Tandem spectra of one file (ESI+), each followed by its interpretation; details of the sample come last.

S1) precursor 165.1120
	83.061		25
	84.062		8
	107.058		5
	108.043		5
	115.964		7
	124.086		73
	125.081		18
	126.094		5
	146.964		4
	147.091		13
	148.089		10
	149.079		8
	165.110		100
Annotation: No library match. Ranked ion formulas (unconfirmed): C8H13N4+ (score 0.54, explains 38%). Assuming C8H13N4+: fragment formulas: 124.086 C6H10N3+, 83.061 C4H7N2+. Elutes at 870 s.

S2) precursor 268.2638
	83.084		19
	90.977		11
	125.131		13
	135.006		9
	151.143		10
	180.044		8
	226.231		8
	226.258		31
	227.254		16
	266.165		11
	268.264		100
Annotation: Ion formula probably C17H34NO+. This scan alone may not settle the call. Elutes at 871 s.

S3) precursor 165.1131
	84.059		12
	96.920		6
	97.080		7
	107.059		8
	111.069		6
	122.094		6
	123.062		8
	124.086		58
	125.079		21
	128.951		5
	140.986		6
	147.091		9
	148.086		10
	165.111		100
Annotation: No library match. No confident formula. Losses from the precursor: NH3 to 148.086. Elutes at 872 s.

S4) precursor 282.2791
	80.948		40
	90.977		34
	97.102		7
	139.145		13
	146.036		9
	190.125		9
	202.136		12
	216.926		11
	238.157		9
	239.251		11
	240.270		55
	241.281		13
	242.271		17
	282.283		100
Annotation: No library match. No confident formula. Losses from the precursor: C2H2O to 240.270. By mass alone: 97.102 C7H13+. Elutes at 872 s.

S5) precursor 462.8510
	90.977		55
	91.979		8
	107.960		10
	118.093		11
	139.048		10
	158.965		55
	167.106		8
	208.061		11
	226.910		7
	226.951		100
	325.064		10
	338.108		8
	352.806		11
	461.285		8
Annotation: Likely inorganic or metal-containing ion. This scan alone may not settle the call. Elutes at 872 s.

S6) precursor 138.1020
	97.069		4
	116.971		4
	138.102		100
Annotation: Ion formula probably C7H12N3+. This scan alone may not settle the call. Elutes at 873 s.

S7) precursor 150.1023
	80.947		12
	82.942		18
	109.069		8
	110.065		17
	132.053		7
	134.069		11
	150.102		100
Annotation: Ion formula probably C8H12N3+. This scan alone may not settle the call. Elutes at 873 s.

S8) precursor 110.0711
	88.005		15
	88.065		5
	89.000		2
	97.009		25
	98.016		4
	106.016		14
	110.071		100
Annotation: Likely formula C5H7N3 ([M+H]+, ion C5H8N3+). Elutes at 874 s.

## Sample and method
Organism or sample type: Citrus sinensis
Mass spectrometer: maXis 4G
Preparation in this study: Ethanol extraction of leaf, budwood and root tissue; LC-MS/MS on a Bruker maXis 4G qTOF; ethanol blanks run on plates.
Setting: orchard grove
Health: Survivor
Strain: Parson Brown scion
Genotype: rootstock Sour Orange
Disease rating: 1.5
Material: Budwood
Extract: ethanol
Project: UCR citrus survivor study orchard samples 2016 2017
